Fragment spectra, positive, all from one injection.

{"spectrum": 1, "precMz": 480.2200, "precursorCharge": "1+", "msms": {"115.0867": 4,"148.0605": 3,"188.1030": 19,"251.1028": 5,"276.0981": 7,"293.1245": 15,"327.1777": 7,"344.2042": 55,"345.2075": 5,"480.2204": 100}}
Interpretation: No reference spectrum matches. Formula: undetermined. Low-mass fragments fit 115.0867 C5H11N2O+. Elutes at 80 s.

{"spectrum": 2, "precMz": 474.2571, "precursorCharge": "1+", "msms": {"129.1022": 35,"171.1128": [30, "C8H15N2O2+"],"187.0714": [100, "C7H11N2O4+"],"228.1345": [44, "C10H18N3O3+"],"229.1184": [52, "C10H17N2O4+"],"244.0928": [80, "C9H14N3O5+"],"279.1340": [29, "C14H19N2O4+ loss of C6H17N3O4"],"329.1817": [35, "C14H25N4O5+ loss of C6H11NO3"],"357.1771": [45, "C15H25N4O6+ loss of C5H11NO2"],"376.1872": [34, "C19H26N3O5+ loss of CH10N2O3"]}}
Interpretation: Best ion formula, uncertain: C20H36N5O8+. Estimated probability 0.80. Elutes at 100 s.

{"spectrum": 3, "precMz": 325.1876, "precursorCharge": "1+", "msms": {"129.1023": 3,"166.0976": [18, "C8H12N3O+ loss of C7H13NO3"],"183.1493": [3, "C10H19N2O+ loss of C5H6N2O3"],"208.0870": [7, "C13H10N3+ loss of C2H15NO4"],"212.1030": [4, "C9H14N3O3+ loss of C6H11NO"],"221.0123": 5,"239.0228": 6,"264.0768": 4,"279.1817": [10, "C14H23N4O2+ loss of CH2O2"],"325.1873": [100, "C15H25N4O4+ precursor"]}}
Interpretation: Likely formula C15H24N4O4 ([M+H]+, ion C15H25N4O4+). A better scan would help confirm this. Estimated probability 0.79. Elutes at 110 s.

{"spectrum": 4, "precMz": 603.3151, "precursorCharge": "1+", "msms": {"136.0757": [10, "C8H10NO+"],"147.0764": [13, "C5H11N2O3+"],"169.1336": [8, "C9H17N2O+"],"197.1284": [14, "C10H17N2O2+"],"227.1026": [5, "C10H15N2O4+"],"244.1292": [100, "C10H18N3O4+"],"245.1328": 5,"261.1233": [5, "C14H17N2O3+"],"407.1926": [12, "C19H27N4O6+ loss of C10H16N2O2"],"603.3141": [14, "C29H43N6O8+ precursor"]}}
Interpretation: Likely CC(C)C(N)C(=O)N1CCCC1C(=O)NC(Cc1ccc(O)cc1)C(=O)N1CCCC1C(=O)NC(CCC(N)=O)C(=O)O or a close isomer (C29H42N6O8, [M+H]+). Estimated probability 0.77. Elutes at 111 s.
Possible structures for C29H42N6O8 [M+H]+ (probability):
  CC(C)C(N)C(=O)N1CCCC1C(=O)NC(Cc1ccc(O)cc1)C(=O)N1CCCC1C(=O)NC(CCC(N)=O)C(=O)O 0.77
  none of these 0.23

{"spectrum": 5, "precMz": 364.1143, "precursorCharge": "1+", "msms": {"110.0713": [4, "C5H8N3+"],"120.0808": [2, "C8H10N+"],"129.1022": 6,"130.0651": [2, "C9H8N+"],"217.1296": 3,"229.1546": 2,"230.0561": [35, "C11H8N3O3+ (*n1c2cc(=O)ccc-2cc2c(=O)[nH]c(=O)[nH]c21)"],"317.1132": 3,"346.1038": [7, "C16H16N3O6+ loss of H2O"],"364.1141": [100, "C16H18N3O7+ precursor"]}}
Interpretation: [M+H]+ of C16H17N3O7, probably 8-Hydroxy-5-deazaflavin, O=c1ccc2cc3c(=O)[nH]c(=O)[nH]c3n(CC(O)C(O)C(O)CO)c-2c1. Estimated probability 0.78. Elutes at 113 s.
Possible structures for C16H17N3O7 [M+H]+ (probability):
  8-Hydroxy-5-deazaflavin, O=c1ccc2cc3c(=O)[nH]c(=O)[nH]c3n(CC(O)C(O)C(O)CO)c-2c1 0.78
  none of these 0.22

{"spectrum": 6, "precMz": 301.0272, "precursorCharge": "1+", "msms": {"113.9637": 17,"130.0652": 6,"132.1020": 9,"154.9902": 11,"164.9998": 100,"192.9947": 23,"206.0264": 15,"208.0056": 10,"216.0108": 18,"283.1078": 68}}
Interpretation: Likely iron adduct ion: FeC13H13N2O3+. Estimated probability 0.67. Elutes at 118 s.

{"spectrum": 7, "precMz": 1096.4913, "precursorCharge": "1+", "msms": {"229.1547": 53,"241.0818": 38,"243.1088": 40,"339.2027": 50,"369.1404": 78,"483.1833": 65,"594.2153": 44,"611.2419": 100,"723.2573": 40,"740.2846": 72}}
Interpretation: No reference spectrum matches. Formula: undetermined. Elutes at 131 s.

{"spectrum": 8, "precMz": 906.3476, "precursorCharge": "1+", "msms": {"110.0713": [100, "C5H8N3+"],"239.1138": 29,"245.0768": 18,"267.1086": 19,"386.1822": 46,"404.1931": 23,"640.2211": 53,"741.2688": 29,"888.3365": [35, "C38H50N9O16+ loss of H2O"],"906.3464": [28, "C38H52N9O17+ precursor"]}}
Interpretation: Likely formula C38H51N9O17 ([M+H]+, ion C38H52N9O17+). Estimated probability 0.82. Elutes at 132 s.

{"spectrum": 9, "precMz": 604.3011, "precursorCharge": "1+", "msms": {"169.1336": [31, "C9H17N2O+"],"197.1285": [42, "C10H17N2O2+"],"227.1027": [66, "C10H15N2O4+"],"230.0813": [78, "C13H12NO3+"],"233.1286": [54, "C13H17N2O2+"],"261.1234": [77, "C14H17N2O3+"],"326.1711": [85, "C15H24N3O5+"],"360.1917": [40, "C19H26N3O4+"],"461.2395": [30, "C23H33N4O6+ loss of C6H9NO3"],"489.2346": [100, "C24H33N4O7+ loss of C5H9NO2"]}}
Interpretation: Likely beta-casochemotide-1, CC(C)C(NC(=O)C1CCCN1C(=O)C(N)Cc1ccc(O)cc1)C(=O)NC(CCC(=O)O)C(=O)N1CCCC1C(=O)O or a close isomer (C29H41N5O9, [M+H]+). Estimated probability 0.71. Elutes at 132 s.
Possible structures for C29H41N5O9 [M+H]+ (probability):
  beta-casochemotide-1, CC(C)C(NC(=O)C1CCCN1C(=O)C(N)Cc1ccc(O)cc1)C(=O)NC(CCC(=O)O)C(=O)N1CCCC1C(=O)O 0.71
  none of these 0.29

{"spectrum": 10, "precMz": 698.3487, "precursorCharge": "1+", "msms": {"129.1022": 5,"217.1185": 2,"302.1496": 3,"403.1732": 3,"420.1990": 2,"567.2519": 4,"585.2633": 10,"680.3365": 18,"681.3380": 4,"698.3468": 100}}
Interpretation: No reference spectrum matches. Candidate ion formulas, none certain: C33H52N3O13+, score 0.28. Precursor loses H2O to 680.3365. Elutes at 138 s.

{"spectrum": 11, "precMz": 604.2982, "precursorCharge": "1+", "msms": {"136.0757": [31, "C8H10NO+"],"169.1336": [37, "C9H17N2O+"],"197.1284": [43, "C10H17N2O2+"],"227.1027": [72, "C10H15N2O4+"],"233.1285": [52, "C13H17N2O2+"],"261.1234": [80, "C14H17N2O3+"],"326.1711": [92, "C15H24N3O5+"],"360.1919": [44, "C19H26N3O4+"],"461.2396": [35, "C23H33N4O6+ loss of C6H9NO3"],"489.2345": [100, "C24H33N4O7+ loss of C5H9NO2"]}}
Interpretation: Likely beta-casochemotide-1, CC(C)C(NC(=O)C1CCCN1C(=O)C(N)Cc1ccc(O)cc1)C(=O)NC(CCC(=O)O)C(=O)N1CCCC1C(=O)O or a close isomer (C29H41N5O9, [M+H]+). Estimated probability 0.73. Elutes at 141 s.
Possible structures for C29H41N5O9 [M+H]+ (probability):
  beta-casochemotide-1, CC(C)C(NC(=O)C1CCCN1C(=O)C(N)Cc1ccc(O)cc1)C(=O)NC(CCC(=O)O)C(=O)N1CCCC1C(=O)O 0.73
  none of these 0.27

{"spectrum": 12, "precMz": 560.2721, "precursorCharge": "1+", "msms": {"120.0808": [19, "C8H10N+"],"141.1022": [12, "C7H13N2O+"],"169.0972": [21, "C8H13N2O2+"],"217.1337": [6, "C13H17N2O+"],"245.1133": [100, "C10H17N2O5+"],"246.1170": 5,"298.1553": 2,"316.1657": [9, "C17H22N3O3+"],"392.1817": [12, "C19H26N3O6+ loss of C8H12N2O2"],"560.2725": [5, "C27H38N5O8+ precursor"]}}
Interpretation: Likely CC(N)C(=O)N1CCCC1C(=O)NC(Cc1ccccc1)C(=O)N1CCCC1C(=O)NC(CCC(=O)O)C(=O)O or a close isomer (C27H37N5O8, [M+H]+). Estimated probability 0.77. Elutes at 149 s.
Possible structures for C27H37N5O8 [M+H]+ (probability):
  CC(N)C(=O)N1CCCC1C(=O)NC(Cc1ccccc1)C(=O)N1CCCC1C(=O)NC(CCC(=O)O)C(=O)O 0.77
  none of these 0.23

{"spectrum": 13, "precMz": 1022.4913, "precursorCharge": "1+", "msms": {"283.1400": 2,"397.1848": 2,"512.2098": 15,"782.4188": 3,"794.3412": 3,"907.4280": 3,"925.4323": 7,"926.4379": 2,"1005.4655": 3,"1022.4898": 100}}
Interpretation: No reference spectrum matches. Formula: undetermined. Precursor loses NH3 to 1005.4655. Elutes at 152 s.

{"spectrum": 14, "precMz": 674.3560, "precursorCharge": "1+", "msms": {"120.0809": [27, "C8H10N+"],"129.1022": 23,"217.1337": [84, "C13H17N2O+"],"226.1187": [43, "C10H16N3O3+"],"245.1285": [47, "C14H17N2O2+"],"430.2299": [41, "C18H32N5O7+"],"470.2420": 13,"527.2828": [100, "C23H39N6O8+ loss of C9H9NO"],"528.2877": 13,"674.3494": [21, "C32H48N7O9+ precursor"]}}
Interpretation: Likely CC(C)C(NC(=O)C(CO)NC(=O)C(CCC(N)=O)NC(=O)C1CCCN1C(=O)C1CCCN1C(=O)C(N)Cc1ccccc1)C(=O)O or a close isomer (C32H47N7O9, [M+H]+). Estimated probability 0.72. Elutes at 156 s.
Possible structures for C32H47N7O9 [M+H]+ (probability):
  CC(C)C(NC(=O)C(CO)NC(=O)C(CCC(N)=O)NC(=O)C1CCCN1C(=O)C1CCCN1C(=O)C(N)Cc1ccccc1)C(=O)O 0.72
  none of these 0.28

{"spectrum": 15, "precMz": 856.4426, "precursorCharge": "1+", "msms": {"155.0817": [12, "C7H11N2O2+"],"284.1242": 100,"369.2134": 43,"397.2084": 99,"398.2119": 10,"468.2818": 22,"496.2770": 52,"610.3207": 12,"643.3303": 92,"644.3330": 19}}
Interpretation: Likely formula C37H61N9O14 ([M+H]+, ion C37H62N9O14+). Estimated probability 0.83. Elutes at 158 s.
Possible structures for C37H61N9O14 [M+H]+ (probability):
  CCC(C)C(NC(=O)C(CCC(=O)O)NC(=O)CNC(=O)C1CCCN1C(=O)C(NC(=O)C(N)CC(N)=O)C(C)C)C(=O)NC(C(=O)NC(CCC(=O)O)C(=O)O)C(C)C (in silico) 0.07
  CC(C)CC(NC(=O)C(CCC(=O)O)NC(=O)CNC(=O)C1CCCN1C(=O)C(NC(=O)C(N)CC(N)=O)C(C)C)C(=O)NC(C(=O)NC(CCC(=O)O)C(=O)O)C(C)C (in silico) 0.04
  none of these 0.89

{"spectrum": 16, "precMz": 708.4297, "precursorCharge": "1+", "msms": {"197.1284": [27, "C10H17N2O2+"],"213.1234": [88, "C10H17N2O3+"],"296.1968": [29, "C15H26N3O3+"],"298.1762": 36,"369.2497": 19,"395.2654": 17,"397.2447": 100,"468.3182": 23,"478.3026": 36,"496.3131": [51, "C24H42N5O6+"]}}
Interpretation: Likely CC(C)C(NC(=O)C(NC(=O)C1CCCN1C(=O)C(N)C(C)O)C(C)C)C(=O)NC(C(=O)N1CCCC1C(=O)N1CCCC1C(=O)O)C(C)C or a close isomer (C34H57N7O9, [M+H]+). Class: Polypeptides. Estimated probability 0.80. Elutes at 158 s.
Possible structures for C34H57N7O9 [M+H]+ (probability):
  CC(C)C(NC(=O)C(NC(=O)C1CCCN1C(=O)C(N)C(C)O)C(C)C)C(=O)NC(C(=O)N1CCCC1C(=O)N1CCCC1C(=O)O)C(C)C 0.80
  none of these 0.20

{"spectrum": 17, "precMz": 674.3521, "precursorCharge": "1+", "msms": {"120.0808": [37, "C8H10N+"],"129.1022": 21,"217.1336": [93, "C13H17N2O+"],"226.1186": [55, "C10H16N3O3+"],"245.1284": [59, "C14H17N2O2+"],"430.2296": [40, "C18H32N5O7+"],"470.2398": 19,"527.2824": [100, "C23H39N6O8+ loss of C9H9NO"],"528.2864": 17,"674.3510": [28, "C32H48N7O9+ precursor"]}}
Interpretation: Likely CC(C)C(NC(=O)C(CO)NC(=O)C(CCC(N)=O)NC(=O)C1CCCN1C(=O)C1CCCN1C(=O)C(N)Cc1ccccc1)C(=O)O or a close isomer (C32H47N7O9, [M+H]+). Class: Polypeptides. Estimated probability 0.73. Elutes at 162 s.
Possible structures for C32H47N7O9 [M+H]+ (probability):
  CC(C)C(NC(=O)C(CO)NC(=O)C(CCC(N)=O)NC(=O)C1CCCN1C(=O)C1CCCN1C(=O)C(N)Cc1ccccc1)C(=O)O 0.73
  none of these 0.27

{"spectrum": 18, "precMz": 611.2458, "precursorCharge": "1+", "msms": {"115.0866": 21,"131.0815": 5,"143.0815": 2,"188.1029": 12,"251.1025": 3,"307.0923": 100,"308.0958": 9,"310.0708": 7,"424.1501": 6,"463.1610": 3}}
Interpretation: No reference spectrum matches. Candidate ion formulas, none certain: C29H35N6O9+, score 0.19. Low-mass fragments fit 131.0815 C5H11N2O2+, 115.0866 C5H11N2O+. Elutes at 164 s.

{"spectrum": 19, "precMz": 674.3519, "precursorCharge": "1+", "msms": {"120.0808": [29, "C8H10N+"],"217.1337": [80, "C13H17N2O+"],"226.1186": [44, "C10H16N3O3+"],"245.1285": [48, "C14H17N2O2+"],"323.1715": 10,"430.2296": [42, "C18H32N5O7+"],"470.2396": 13,"527.2825": [100, "C23H39N6O8+ loss of C9H9NO"],"528.2856": 16,"674.3527": [26, "C32H48N7O9+ precursor"]}}
Interpretation: Likely CC(C)C(NC(=O)C(CO)NC(=O)C(CCC(N)=O)NC(=O)C1CCCN1C(=O)C1CCCN1C(=O)C(N)Cc1ccccc1)C(=O)O or a close isomer (C32H47N7O9, [M+H]+). Estimated probability 0.74. Elutes at 173 s.
Possible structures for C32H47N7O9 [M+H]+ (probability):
  CC(C)C(NC(=O)C(CO)NC(=O)C(CCC(N)=O)NC(=O)C1CCCN1C(=O)C1CCCN1C(=O)C(N)Cc1ccccc1)C(=O)O 0.74
  none of these 0.26

{"spectrum": 20, "precMz": 741.3934, "precursorCharge": "1+", "msms": {"155.0815": [15, "C7H11N2O2+"],"183.1492": [15, "C10H19N2O+"],"217.1336": [14, "C13H17N2O+"],"230.1136": [100, "C9H16N3O4+"],"337.2234": 42,"365.2184": 48,"484.2920": 74,"512.2867": 63,"594.3248": [16, "C27H44N7O8+ loss of C9H9NO"],"741.3931": [53, "C36H53N8O9+ precursor"]}}
Interpretation: Tentatively CCC(C)C(NC(=O)C1CCCN1C(=O)CNC(=O)C1CCCN1C(=O)C(N)Cc1ccccc1)C(=O)N1CCCC1C(=O)NC(CC(N)=O)C(=O)O or a related isomer (C36H52N8O9, [M+H]+). Estimated probability 0.55. Elutes at 175 s.
Possible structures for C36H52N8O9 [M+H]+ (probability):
  CCC(C)C(NC(=O)C1CCCN1C(=O)CNC(=O)C1CCCN1C(=O)C(N)Cc1ccccc1)C(=O)N1CCCC1C(=O)NC(CC(N)=O)C(=O)O 0.55
  CC(C)CC(NC(=O)C1CCCN1C(=O)CNC(=O)C1CCCN1C(=O)C(N)Cc1ccccc1)C(=O)N1CCCC1C(=O)NC(CC(N)=O)C(=O)O (in silico) 0.03
  none of these 0.42

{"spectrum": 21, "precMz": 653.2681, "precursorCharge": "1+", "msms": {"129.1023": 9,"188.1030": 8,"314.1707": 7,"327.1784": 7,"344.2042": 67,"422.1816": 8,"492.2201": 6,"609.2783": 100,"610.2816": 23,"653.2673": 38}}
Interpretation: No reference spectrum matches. Formula: undetermined. Precursor loses CO2 to 609.2783. Elutes at 178 s.

{"spectrum": 22, "precMz": 674.3552, "precursorCharge": "1+", "msms": {"120.0808": [38, "C8H10N+"],"129.1023": 17,"217.1337": [79, "C13H17N2O+"],"226.1187": [58, "C10H16N3O3+"],"245.1285": [47, "C14H17N2O2+"],"430.2300": [42, "C18H32N5O7+"],"470.2400": 14,"527.2825": [100, "C23H39N6O8+ loss of C9H9NO"],"528.2863": 15,"674.3531": [24, "C32H48N7O9+ precursor"]}}
Interpretation: Likely CC(C)C(NC(=O)C(CO)NC(=O)C(CCC(N)=O)NC(=O)C1CCCN1C(=O)C1CCCN1C(=O)C(N)Cc1ccccc1)C(=O)O or a close isomer (C32H47N7O9, [M+H]+). Estimated probability 0.72. Elutes at 178 s.
Possible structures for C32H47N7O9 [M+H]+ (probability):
  CC(C)C(NC(=O)C(CO)NC(=O)C(CCC(N)=O)NC(=O)C1CCCN1C(=O)C1CCCN1C(=O)C(N)Cc1ccccc1)C(=O)O 0.72
  none of these 0.28

{"spectrum": 23, "precMz": 788.3842, "precursorCharge": "1+", "msms": {"183.1492": [28, "C10H19N2O+"],"211.1440": [31, "C11H19N2O2+"],"227.1027": [49, "C10H15N2O4+"],"263.1391": [77, "C14H19N2O3+"],"356.1454": 59,"413.1658": 42,"469.2299": 33,"498.2560": 28,"675.2982": [84, "C31H43N6O11+ loss of C6H11NO"],"788.3843": [100, "C37H54N7O12+ precursor"]}}
Interpretation: Likely formula C37H53N7O12 ([M+H]+, ion C37H54N7O12+). Estimated probability 0.78. Elutes at 180 s.
Possible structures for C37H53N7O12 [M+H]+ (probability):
  CCC(C)C(N)C(=O)N1CCCC1C(=O)NC(CCC(=O)O)C(=O)NC(CCC(=O)O)C(=O)NCC(=O)N1CCCC1C(=O)NC(Cc1ccccc1)C(=O)O (in silico) 0.13
  none of these 0.87

{"spectrum": 24, "precMz": 741.3938, "precursorCharge": "1+", "msms": {"155.0815": [15, "C7H11N2O2+"],"183.1492": [13, "C10H19N2O+"],"217.1337": [14, "C13H17N2O+"],"230.1136": 100,"337.2234": 42,"365.2184": 52,"484.2920": 77,"512.2867": 66,"594.3246": [17, "C27H44N7O8+ loss of C9H9NO"],"741.3930": [58, "C36H53N8O9+ precursor"]}}
Interpretation: Likely formula C36H52N8O9 ([M+H]+, ion C36H53N8O9+). Estimated probability 0.84. Elutes at 181 s.
Possible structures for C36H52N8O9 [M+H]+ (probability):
  CCC(C)C(NC(=O)C1CCCN1C(=O)CNC(=O)C1CCCN1C(=O)C(N)Cc1ccccc1)C(=O)N1CCCC1C(=O)NC(CC(N)=O)C(=O)O 0.47
  none of these 0.53

{"spectrum": 25, "precMz": 965.5662, "precursorCharge": "1+", "msms": {"211.1440": [44, "C11H19N2O2+"],"308.1968": [68, "C16H26N3O3+"],"537.3028": 54,"620.3400": 50,"638.3511": 54,"650.3875": 47,"733.4243": 71,"751.4349": 100,"852.4820": 78,"965.5663": [60, "C45H77N10O13+ precursor"]}}
Interpretation: Tentatively CCC(C)C(N)C(=O)N1CCCC1C(=O)N1CCCC1C(=O)NC(CC(C)C)C(=O)NC(C(=O)NC(CCC(N)=O)C(=O)NC(C(=O)N1CCCC1C(=O)NC(C(=O)O)C(C)C)C(C)O)C(C)O or a related isomer (C45H76N10O13, [M+H]+). Estimated probability 0.50. Elutes at 184 s.
Possible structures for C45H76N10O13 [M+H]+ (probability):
  CCC(C)C(N)C(=O)N1CCCC1C(=O)N1CCCC1C(=O)NC(CC(C)C)C(=O)NC(C(=O)NC(CCC(N)=O)C(=O)NC(C(=O)N1CCCC1C(=O)NC(C(=O)O)C(C)C)C(C)O)C(C)O 0.50
  none of these 0.50

{"spectrum": 26, "precMz": 469.2090, "precursorCharge": "1+", "msms": {"114.1027": [6, "C5H12N3+"],"115.0867": [5, "C5H11N2O+"],"129.1023": 4,"157.1085": [18, "C6H13N4O+"],"295.0965": [27, "C18H15O4+ loss of C6H14N4O2"],"313.1066": [10, "C18H17O5+ loss of C6H12N4O"],"321.0761": [11, "C19H13O5+ loss of C5H16N4O"],"434.1702": [6, "C24H24N3O5+ loss of H2O + NH3"],"451.1969": [7, "C24H27N4O5+ loss of H2O"],"469.2084": [100, "C24H29N4O6+ precursor"]}}
Interpretation: Likely formula C24H28N4O6 ([M+H]+, ion C24H29N4O6+). Estimated probability 0.84. Elutes at 188 s.

{"spectrum": 27, "precMz": 741.3945, "precursorCharge": "1+", "msms": {"155.0814": [20, "C7H11N2O2+"],"183.1493": [17, "C10H19N2O+"],"230.1136": [100, "C9H16N3O4+"],"337.2234": 43,"365.2184": 54,"484.2919": 80,"512.2867": 70,"513.2902": 15,"594.3250": [19, "C27H44N7O8+ loss of C9H9NO"],"741.3920": [62, "C36H53N8O9+ precursor"]}}
Interpretation: Likely formula C36H52N8O9 ([M+H]+, ion C36H53N8O9+). Estimated probability 0.84. Elutes at 191 s.
Possible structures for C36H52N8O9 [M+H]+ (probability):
  CCC(C)C(NC(=O)C1CCCN1C(=O)CNC(=O)C1CCCN1C(=O)C(N)Cc1ccccc1)C(=O)N1CCCC1C(=O)NC(CC(N)=O)C(=O)O 0.47
  none of these 0.53

{"spectrum": 28, "precMz": 681.3196, "precursorCharge": "1+", "msms": {"110.0712": [4, "C5H8N3+"],"129.1023": 6,"415.1400": 3,"453.2098": 3,"536.2480": 3,"564.2430": 7,"582.2536": 48,"583.2567": 7,"619.2614": 4,"681.3221": [100, "C32H46N6NaO9+ precursor"]}}
Interpretation: Likely formula C32H46N6O9 ([M+Na]+, ion C32H46N6NaO9+). Estimated probability 0.81. Elutes at 192 s.

{"spectrum": 29, "precMz": 965.5663, "precursorCharge": "1+", "msms": {"211.1440": [54, "C11H19N2O2+"],"308.1968": [84, "C16H26N3O3+"],"537.3028": 48,"620.3403": 53,"638.3507": 60,"650.3879": 55,"733.4240": 81,"751.4348": 100,"852.4824": 91,"965.5667": [58, "C45H77N10O13+ precursor"]}}
Interpretation: Likely formula C45H76N10O13 ([M+H]+, ion C45H77N10O13+). Estimated probability 0.85. Elutes at 194 s.
Possible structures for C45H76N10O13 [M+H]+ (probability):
  CCC(C)C(N)C(=O)N1CCCC1C(=O)N1CCCC1C(=O)NC(CC(C)C)C(=O)NC(C(=O)NC(CCC(N)=O)C(=O)NC(C(=O)N1CCCC1C(=O)NC(C(=O)O)C(C)C)C(C)O)C(C)O 0.51
  none of these 0.49

{"spectrum": 30, "precMz": 627.3518, "precursorCharge": "1+", "msms": {"155.0815": [55, "C7H11N2O2+"],"183.1492": [37, "C10H19N2O+"],"229.1547": [57, "C11H21N2O3+"],"268.1655": [39, "C13H22N3O3+"],"337.2234": 67,"365.2184": [86, "C18H29N4O4+"],"383.2289": [59, "C18H31N4O5+"],"484.2920": [100, "C26H38N5O4+ loss of C6H9NO3"],"512.2866": [79, "C27H38N5O5+ loss of C5H9NO2"],"627.3505": [57, "C32H47N6O7+ precursor"]}}
Interpretation: Likely formula C32H46N6O7 ([M+H]+, ion C32H47N6O7+). Estimated probability 0.85. Elutes at 195 s.
Possible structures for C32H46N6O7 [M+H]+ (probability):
  CCC(C)C(NC(=O)C1CCCN1C(=O)CNC(=O)C1CCCN1C(=O)C(N)Cc1ccccc1)C(=O)N1CCCC1C(=O)O (in silico) 0.07
  CC(C)CC(NC(=O)C1CCCN1C(=O)CNC(=O)C1CCCN1C(=O)C(N)Cc1ccccc1)C(=O)N1CCCC1C(=O)O (in silico) 0.05
  none of these 0.88

{"spectrum": 31, "precMz": 447.1554, "precursorCharge": "1+", "msms": {"174.0550": [7, "C10H8NO2+"],"265.0972": [43, "C16H13N2O2+ loss of C9H10O4"],"266.1050": [84, "C16H14N2O2+•"],"267.1086": 7,"283.1078": [10, "C16H15N2O3+ loss of C9H8O3"],"330.0974": [4, "C17H16NO6+ loss of C8H7N"],"401.1499": [11, "C24H21N2O4+ loss of CH2O2"],"429.1444": [22, "C25H21N2O5+ loss of H2O"],"430.1490": 4,"447.1552": [100, "C25H23N2O6+ precursor"]}}
Interpretation: Likely formula C25H22N2O6 ([M+H]+, ion C25H23N2O6+). Estimated probability 0.75. Elutes at 196 s.

{"spectrum": 32, "precMz": 838.4467, "precursorCharge": "1+", "msms": {"183.1493": [19, "C10H19N2O+"],"230.1136": 39,"337.2233": 91,"365.2183": 96,"577.2980": 29,"581.3452": 18,"594.3246": 100,"595.3283": 19,"609.3399": 22,"838.4445": [43, "C41H60N9O10+ precursor"]}}
Interpretation: Tentatively CCC(C)C(NC(=O)C1CCCN1C(=O)CNC(=O)C1CCCN1C(=O)C(Cc1ccccc1)NC(=O)C1CCCN1)C(=O)N1CCCC1C(=O)NC(CC(N)=O)C(=O)O or a related isomer (C41H59N9O10, [M+H]+). Class: Peptidomimetics. Estimated probability 0.51. Elutes at 198 s.
Possible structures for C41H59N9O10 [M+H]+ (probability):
  CCC(C)C(NC(=O)C1CCCN1C(=O)CNC(=O)C1CCCN1C(=O)C(Cc1ccccc1)NC(=O)C1CCCN1)C(=O)N1CCCC1C(=O)NC(CC(N)=O)C(=O)O 0.51
  CC(C)CC(NC(=O)C1CCCN1C(=O)CNC(=O)C1CCCN1C(=O)C(Cc1ccccc1)NC(=O)C1CCCN1)C(=O)N1CCCC1C(=O)NC(CC(N)=O)C(=O)O (in silico) 0.05
  none of these 0.44

{"spectrum": 33, "precMz": 965.5667, "precursorCharge": "1+", "msms": {"183.1491": [44, "C10H19N2O+"],"308.1965": [73, "C16H26N3O3+"],"537.3030": 45,"620.3401": 48,"638.3506": 49,"650.3878": 41,"733.4240": 61,"751.4350": 100,"852.4820": 72,"965.5693": [57, "C45H77N10O13+ precursor"]}}
Interpretation: Tentatively CCC(C)C(N)C(=O)N1CCCC1C(=O)N1CCCC1C(=O)NC(CC(C)C)C(=O)NC(C(=O)NC(CCC(N)=O)C(=O)NC(C(=O)N1CCCC1C(=O)NC(C(=O)O)C(C)C)C(C)O)C(C)O or a related isomer (C45H76N10O13, [M+H]+). Estimated probability 0.50. Elutes at 200 s.
Possible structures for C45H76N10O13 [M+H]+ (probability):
  CCC(C)C(N)C(=O)N1CCCC1C(=O)N1CCCC1C(=O)NC(CC(C)C)C(=O)NC(C(=O)NC(CCC(N)=O)C(=O)NC(C(=O)N1CCCC1C(=O)NC(C(=O)O)C(C)C)C(C)O)C(C)O 0.50
  none of these 0.50

{"spectrum": 34, "precMz": 1008.5739, "precursorCharge": "1+", "msms": {"226.1186": [51, "C10H16N3O3+"],"230.1136": [23, "C9H16N3O4+"],"339.2027": 51,"468.2454": 68,"567.3137": 56,"581.3296": 45,"652.4028": 30,"680.3979": 100,"681.4012": 20,"779.4660": 34}}
Interpretation: Tentatively CCC(C)C(NC(=O)C(CCC(=O)O)NC(=O)C(CC(C)C)NC(=O)C(CCC(N)=O)NC(=O)C1CCCN1C(=O)C(N)C(C)C)C(=O)NC(C(=O)N1CCCC1C(=O)NC(CC(N)=O)C(=O)O)C(C)C or a related isomer (C46H77N11O14, [M+H]+). Estimated probability 0.51. Elutes at 200 s.
Possible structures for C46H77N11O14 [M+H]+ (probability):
  CCC(C)C(NC(=O)C(CCC(=O)O)NC(=O)C(CC(C)C)NC(=O)C(CCC(N)=O)NC(=O)C1CCCN1C(=O)C(N)C(C)C)C(=O)NC(C(=O)N1CCCC1C(=O)NC(CC(N)=O)C(=O)O)C(C)C 0.26
  none of these 0.74

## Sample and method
Sample origin: Streptomyces sp.
Acquired on: Q Exactive
Preparation in this study: Strains grown 14 days at 28 C on solid ISP-2 in 96-deep-well plates, extracted with methanol by sonication, dried, redissolved in 50% methanol. Kinetex C18 UHPLC, Q Exactive, positive mode DDA.
Extract: methanol
Medium: ISP-2 agar
Method: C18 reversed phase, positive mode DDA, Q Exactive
Material: culture extract
Time: 14 days
Project: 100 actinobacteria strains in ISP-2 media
Tags: Streptomyces, Natural Products, Actinobacteria
Repository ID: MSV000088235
